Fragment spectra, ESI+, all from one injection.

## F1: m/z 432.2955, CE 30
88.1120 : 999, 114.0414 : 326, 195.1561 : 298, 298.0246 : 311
Best ion formula, uncertain: C22H42NO7+. This scan alone may not settle the call. Confidence 0.71. The spectrum may be mixed. Retention time: 980 s.
Peak formulas, by exact mass: m/z 88.1120 C5H14N+

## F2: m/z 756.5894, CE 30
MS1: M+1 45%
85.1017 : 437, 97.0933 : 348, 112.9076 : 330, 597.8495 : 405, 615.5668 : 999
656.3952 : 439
Best ion formula, uncertain: C43H83NO7P+. Much of the strong signal is not assigned to this ion. Retention time: 980 s.

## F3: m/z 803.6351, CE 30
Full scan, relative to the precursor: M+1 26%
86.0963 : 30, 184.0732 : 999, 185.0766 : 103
Probably PC 37:1, C45H88NO8P, as [M+H]+. What was isolated is the M+1 isotope of that ion. Confidence 0.78. Retention time: 980 s.

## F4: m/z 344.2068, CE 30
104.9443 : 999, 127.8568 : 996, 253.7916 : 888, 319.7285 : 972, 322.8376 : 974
Best ion formula, uncertain: C17H30NO6+. Another ion of the same compound would help confirm this. Much of the strong signal is not assigned to this ion. The spectrum may be mixed. Retention time: 980 s.

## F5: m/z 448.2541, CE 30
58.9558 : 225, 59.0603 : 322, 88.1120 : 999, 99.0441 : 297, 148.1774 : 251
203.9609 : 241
By mass alone: 99.0441 C5H7O2+, 88.1120 C5H14N+, 59.0603 C2H7N2+. The spectrum may be mixed. Retention time: 980 s.

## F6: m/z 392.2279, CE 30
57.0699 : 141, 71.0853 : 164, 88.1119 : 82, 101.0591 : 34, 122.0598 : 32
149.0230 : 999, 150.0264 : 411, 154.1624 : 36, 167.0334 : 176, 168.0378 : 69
Best ion formula, uncertain: C18H34NO8+. This spectrum alone may not be enough to confirm it. Confidence 0.73. The spectrum may be mixed. Retention time: 981 s.
Peak formulas, by exact mass: m/z 167.0334 C8H7O4+; m/z 149.0230 C8H5O3+; m/z 71.0853 C5H11+; m/z 57.0699 C4H9+

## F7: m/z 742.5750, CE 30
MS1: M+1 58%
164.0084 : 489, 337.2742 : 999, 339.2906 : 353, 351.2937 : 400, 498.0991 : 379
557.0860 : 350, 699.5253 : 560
Best ion formula, uncertain: C42H81NO7P+. Retention time: 981 s.

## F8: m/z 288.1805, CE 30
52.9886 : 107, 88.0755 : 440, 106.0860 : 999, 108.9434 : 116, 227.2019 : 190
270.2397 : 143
Best ion formula, uncertain: C14H26NO5+. This scan alone may not settle the call. Confidence 0.86. The spectrum may be mixed. Retention time: 982 s.
Peak formulas, by exact mass: m/z 106.0860 C4H12NO2+ (loss of C10H14O3); m/z 88.0755 C4H10NO+

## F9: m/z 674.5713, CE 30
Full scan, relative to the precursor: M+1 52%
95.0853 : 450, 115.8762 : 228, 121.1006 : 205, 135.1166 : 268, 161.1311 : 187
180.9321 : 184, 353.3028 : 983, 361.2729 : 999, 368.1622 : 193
Best ion formula, uncertain: C42H76NO5+. Retention time: 983 s.
Peak formulas, by exact mass: m/z 361.2729 C23H37O3+; m/z 135.1166 C10H15+; m/z 121.1006 C9H13+; m/z 95.0853 C7H11+

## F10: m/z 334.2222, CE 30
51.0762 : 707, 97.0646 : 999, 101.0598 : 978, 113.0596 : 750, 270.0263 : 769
Best ion formula, uncertain: C16H32NO6+. Confidence 0.59. The spectrum may be mixed. Retention time: 983 s.
Peak formulas, by exact mass: m/z 113.0596 C6H9O2+; m/z 101.0598 C5H9O2+; m/z 97.0646 C6H9O+

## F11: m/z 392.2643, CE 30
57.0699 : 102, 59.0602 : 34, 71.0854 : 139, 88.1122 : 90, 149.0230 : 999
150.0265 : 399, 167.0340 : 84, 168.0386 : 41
Best ion formula, uncertain: C19H38NO7+. Another ion of the same compound would help confirm this. Confidence 0.76. The spectrum may be mixed. Retention time: 983 s.
Peak formulas, by exact mass: m/z 167.0340 C8H7O4+; m/z 149.0230 C8H5O3+; m/z 88.1122 C5H14N+; m/z 71.0854 C5H11+; m/z 57.0699 C4H9+

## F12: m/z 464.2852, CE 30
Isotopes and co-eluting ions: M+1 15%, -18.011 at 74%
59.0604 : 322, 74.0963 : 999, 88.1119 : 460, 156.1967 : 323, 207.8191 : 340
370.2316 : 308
Best ion formula, uncertain: C22H42NO9+. Another ion of the same compound would help confirm this. Confidence 0.82. Retention time: 983 s.
Peak formulas, by exact mass: m/z 88.1119 C5H14N+; m/z 74.0963 C4H12N+

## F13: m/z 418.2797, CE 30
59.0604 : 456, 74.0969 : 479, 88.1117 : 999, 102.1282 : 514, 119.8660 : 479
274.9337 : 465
Best ion formula, uncertain: C21H40NO7+. This scan alone may not settle the call. Confidence 0.89. The spectrum may be mixed. Retention time: 983 s.
Peak formulas, by exact mass: m/z 102.1282 C6H16N+; m/z 88.1117 C5H14N+; m/z 74.0969 C4H12N+

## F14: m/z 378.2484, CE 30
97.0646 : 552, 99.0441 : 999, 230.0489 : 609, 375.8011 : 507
Best ion formula, uncertain: C18H36NO7+. Confidence 0.80. The spectrum may be mixed. Retention time: 983 s.
Peak formulas, by exact mass: m/z 99.0441 C5H7O2+; m/z 97.0646 C6H9O+

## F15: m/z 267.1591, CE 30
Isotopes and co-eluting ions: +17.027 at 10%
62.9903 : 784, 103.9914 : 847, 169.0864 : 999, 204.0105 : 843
Ion formula C15H23O4+; adduct and structure open. This scan alone may not settle the call. Much of the strong signal is not assigned to this ion. Retention time: 984 s.

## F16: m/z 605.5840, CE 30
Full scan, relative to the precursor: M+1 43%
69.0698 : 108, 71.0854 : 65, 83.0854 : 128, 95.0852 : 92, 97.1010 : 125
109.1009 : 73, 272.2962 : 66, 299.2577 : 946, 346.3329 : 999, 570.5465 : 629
Losses from the precursor: H2O + NH3 to 570.5465. By mass alone: 109.1009 C8H13+, 97.1010 C7H13+, 95.0852 C7H11+, 83.0854 C6H11+, 71.0854 C5H11+, 69.0698 C5H9+. Retention time: 984 s.

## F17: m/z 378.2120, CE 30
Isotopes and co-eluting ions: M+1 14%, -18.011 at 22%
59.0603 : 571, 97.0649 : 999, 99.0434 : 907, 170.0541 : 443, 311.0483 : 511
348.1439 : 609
Ion formula C17H32NO8+; adduct and structure open. This scan alone may not settle the call. Much of the strong signal is not assigned to this ion. Retention time: 984 s.

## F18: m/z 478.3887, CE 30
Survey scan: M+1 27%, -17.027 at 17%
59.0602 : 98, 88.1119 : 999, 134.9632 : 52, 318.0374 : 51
Best ion formula, uncertain: C29H52NO4+. Class: Steroids and steroid derivatives. Confidence 0.73. Retention time: 984 s.
Peak formulas, by exact mass: m/z 88.1119 C5H14N+

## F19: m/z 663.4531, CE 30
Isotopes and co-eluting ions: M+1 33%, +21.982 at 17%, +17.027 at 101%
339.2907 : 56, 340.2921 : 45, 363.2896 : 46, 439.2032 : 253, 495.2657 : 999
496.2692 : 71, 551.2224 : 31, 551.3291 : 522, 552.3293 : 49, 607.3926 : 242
Likely Tris(2,4-di-tert-butylphenyl)phosphate, CC(C)(C)c1ccc(OP(=O)(Oc2ccc(C(C)(C)C)cc2C(C)(C)C)Oc2ccc(C(C)(C)C)cc2C(C)(C)C)c(C(C)(C)C)c1 (C42H63O4P, [M+H]+). Class: Organic phosphoric acids and derivatives. Confidence 0.82. Retention time: 984 s.
Possible structures for C42H63O4P [M+H]+ (probability): Tris(2,4-di-tert-butylphenyl)phosphate, CC(C)(C)c1ccc(OP(=O)(Oc2ccc(C(C)(C)C)cc2C(C)(C)C)Oc2ccc(C(C)(C)C)cc2C(C)(C)C)c(C(C)(C)C)c1 (82%); none of these (18%)
Peak formulas, by exact mass: m/z 551.3291 C34H48O4P+ (loss of C8H16); m/z 495.2657 C30H40O4P+ (loss of C12H24); m/z 439.2032 C26H32O4P+

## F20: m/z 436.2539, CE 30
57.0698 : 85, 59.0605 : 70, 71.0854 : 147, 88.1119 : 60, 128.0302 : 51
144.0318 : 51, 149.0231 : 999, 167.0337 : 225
By mass alone: 88.1119 C5H14N+, 71.0854 C5H11+, 59.0605 C2H7N2+, 57.0698 C4H9+. The spectrum may be mixed. Retention time: 984 s.

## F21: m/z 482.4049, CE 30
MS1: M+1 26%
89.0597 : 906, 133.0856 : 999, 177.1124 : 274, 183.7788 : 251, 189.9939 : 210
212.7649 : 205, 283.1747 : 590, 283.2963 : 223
[M+NH4]+ of C25H52O7; a weak lead is CCCCCCCCCCCCCOCCOCCOCCOCCOCCOCCO or something close to it. Class: Organooxygen compounds. Confidence 0.52. Retention time: 984 s.
Possible structures for C25H52O7 [M+NH4]+ (probability): CCCCCCCCCCCCCOCCOCCOCCOCCOCCOCCO (44%); none of these (56%)
Peak formulas, by exact mass: m/z 283.1747 C12H27O7+ (loss of C13H29N)

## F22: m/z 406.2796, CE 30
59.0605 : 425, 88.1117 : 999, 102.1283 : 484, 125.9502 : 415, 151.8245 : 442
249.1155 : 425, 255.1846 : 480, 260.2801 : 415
Best ion formula, uncertain: C20H40NO7+. This scan alone may not settle the call. The spectrum may be mixed. Retention time: 985 s.

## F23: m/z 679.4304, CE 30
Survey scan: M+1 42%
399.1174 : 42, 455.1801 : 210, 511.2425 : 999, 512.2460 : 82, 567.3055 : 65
Formula candidates: C40H59N2O7+ (score 0.10, explains 73%). Retention time: 985 s.

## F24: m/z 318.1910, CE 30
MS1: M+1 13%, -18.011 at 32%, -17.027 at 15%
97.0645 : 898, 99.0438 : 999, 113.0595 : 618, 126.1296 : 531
Best ion formula, uncertain: C15H28NO6+. Confidence 0.85. Retention time: 986 s.
Peak formulas, by exact mass: m/z 113.0595 C6H9O2+; m/z 99.0438 C5H7O2+; m/z 97.0645 C6H9O+

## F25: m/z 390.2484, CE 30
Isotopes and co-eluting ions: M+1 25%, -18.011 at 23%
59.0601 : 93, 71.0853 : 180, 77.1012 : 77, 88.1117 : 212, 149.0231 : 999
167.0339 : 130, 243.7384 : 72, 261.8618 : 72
By mass alone: 88.1117 C5H14N+, 71.0853 C5H11+, 59.0601 C2H7N2+. Retention time: 986 s.

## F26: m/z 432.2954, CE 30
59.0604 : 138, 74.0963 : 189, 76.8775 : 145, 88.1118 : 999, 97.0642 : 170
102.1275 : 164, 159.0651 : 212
Best ion formula, uncertain: C22H42NO7+. Confidence 0.72. The spectrum may be mixed. Retention time: 986 s.
Possible structures for C22H38O7 [M+NH4]+ (probability): Ascorbyl palmitate, CCCCCCCCCCCCCCCC(=O)OCC(O)C1OC(=O)C(O)=C1O (14%); none of these (86%)
Peak formulas, by exact mass: m/z 159.0651 C7H11O4+; m/z 102.1275 C6H16N+; m/z 97.0642 C6H9O+; m/z 88.1118 C5H14N+; m/z 74.0963 C4H12N+

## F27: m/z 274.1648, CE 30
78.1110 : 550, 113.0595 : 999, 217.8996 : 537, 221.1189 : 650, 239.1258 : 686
Ion formula C13H24NO5+; adduct and structure open. This scan alone may not settle the call. The spectrum may be mixed. Retention time: 986 s.

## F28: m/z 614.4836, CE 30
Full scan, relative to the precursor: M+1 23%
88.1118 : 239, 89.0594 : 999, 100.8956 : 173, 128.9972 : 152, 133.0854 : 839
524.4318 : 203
Best ion formula, uncertain: C31H68NO10+. Confidence 0.75. Retention time: 986 s.
Peak formulas, by exact mass: m/z 133.0854 C6H13O3+; m/z 89.0594 C4H9O2+

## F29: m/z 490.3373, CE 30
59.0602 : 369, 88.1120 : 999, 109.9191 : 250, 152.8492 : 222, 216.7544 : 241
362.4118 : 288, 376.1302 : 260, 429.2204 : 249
By mass alone: 88.1120 C5H14N+, 59.0602 C2H7N2+. The spectrum may be mixed. Retention time: 986 s.

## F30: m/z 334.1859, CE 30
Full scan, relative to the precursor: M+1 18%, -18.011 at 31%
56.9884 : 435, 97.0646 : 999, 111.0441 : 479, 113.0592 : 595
Ion formula C15H28NO7+; adduct and structure open. This scan alone may not settle the call. Confidence 0.92. Retention time: 987 s.
Peak formulas, by exact mass: m/z 113.0592 C6H9O2+; m/z 111.0441 C6H7O2+; m/z 97.0646 C6H9O+

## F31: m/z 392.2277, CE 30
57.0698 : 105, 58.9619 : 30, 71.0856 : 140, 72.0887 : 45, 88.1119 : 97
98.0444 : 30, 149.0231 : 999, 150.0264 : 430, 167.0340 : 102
Best ion formula, uncertain: C18H34NO8+. This spectrum alone may not be enough to confirm it. Confidence 0.66. The spectrum may be mixed. Retention time: 987 s.
Peak formulas, by exact mass: m/z 167.0340 C8H7O4+; m/z 149.0231 C8H5O3+; m/z 71.0856 C5H11+; m/z 57.0698 C4H9+

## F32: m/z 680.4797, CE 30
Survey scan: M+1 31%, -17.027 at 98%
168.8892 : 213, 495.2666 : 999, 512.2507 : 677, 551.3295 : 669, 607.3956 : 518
Best ion formula, uncertain: C42H67NO4P+. Retention time: 987 s.

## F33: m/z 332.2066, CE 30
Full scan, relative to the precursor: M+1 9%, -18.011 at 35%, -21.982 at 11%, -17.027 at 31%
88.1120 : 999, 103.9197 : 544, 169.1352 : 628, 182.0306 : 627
Best ion formula, uncertain: C16H30NO6+. Another ion of the same compound would help confirm this. Much of the strong signal is not assigned to this ion. Retention time: 987 s.

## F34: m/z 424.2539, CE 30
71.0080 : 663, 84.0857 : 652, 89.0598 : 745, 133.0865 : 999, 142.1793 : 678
Best ion formula, uncertain: C19H38NO9+. Another ion of the same compound would help confirm this. Much of the strong signal is not assigned to this ion. The spectrum may be mixed. Retention time: 988 s.

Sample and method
Source: Caenorhabditis elegans
Acquired on: Thermo Orbitrap ID-X Tribrid
Time: day 1 adult
Method: positive mode lipidomics, C18
Genotype: osm-8(dr170) mutant
Medium: NGM plates with OP50, 51 mM NaCl
Material: whole worms (day 1 adults)
This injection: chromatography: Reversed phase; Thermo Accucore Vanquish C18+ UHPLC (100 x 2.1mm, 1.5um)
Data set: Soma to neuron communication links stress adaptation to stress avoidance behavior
